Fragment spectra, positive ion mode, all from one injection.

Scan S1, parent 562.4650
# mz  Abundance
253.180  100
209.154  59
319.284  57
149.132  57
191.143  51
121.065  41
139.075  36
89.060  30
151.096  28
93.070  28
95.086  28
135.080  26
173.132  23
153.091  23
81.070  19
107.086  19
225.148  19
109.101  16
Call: By mass alone: 173.132 C13H17+, 149.132 C11H17+, 135.080 C9H11O+, 121.065 C8H9O+, 109.101 C8H13+, 107.086 C8H11+, 95.086 C7H11+, 93.070 C7H9+, 89.060 C4H9O2+, 81.070 C6H9+. Often a marker: 89.060 (polyethylene glycol unit); isomers are possible. Eluted at 447 s.

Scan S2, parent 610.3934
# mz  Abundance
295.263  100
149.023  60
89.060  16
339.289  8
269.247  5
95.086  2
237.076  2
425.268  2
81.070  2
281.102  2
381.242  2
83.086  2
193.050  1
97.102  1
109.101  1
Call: By mass alone: 89.060 C4H9O2+. Often a marker: 89.060 (polyethylene glycol unit); isomers are possible. Tentative formulas, best first: C33H56NO9+ (score 0.36, explains 93%). Eluted at 445 s.

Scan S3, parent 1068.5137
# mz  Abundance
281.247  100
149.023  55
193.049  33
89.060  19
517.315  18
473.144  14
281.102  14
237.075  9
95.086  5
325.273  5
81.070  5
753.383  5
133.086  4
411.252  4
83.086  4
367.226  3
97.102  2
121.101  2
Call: By mass alone: 95.086 C7H11+, 89.060 C4H9O2+. Often a marker: 89.060 (polyethylene glycol unit); isomers are possible. Eluted at 439 s.

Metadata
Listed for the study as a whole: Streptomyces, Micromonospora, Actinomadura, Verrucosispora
Instrument: Q Exactive
Run details: time: 7 days; strain: PTE-006; material: bacterial culture crude extract; medium: medium A1; extract: ethyl acetate; method: Q Exactive, C18, positive mode
Title: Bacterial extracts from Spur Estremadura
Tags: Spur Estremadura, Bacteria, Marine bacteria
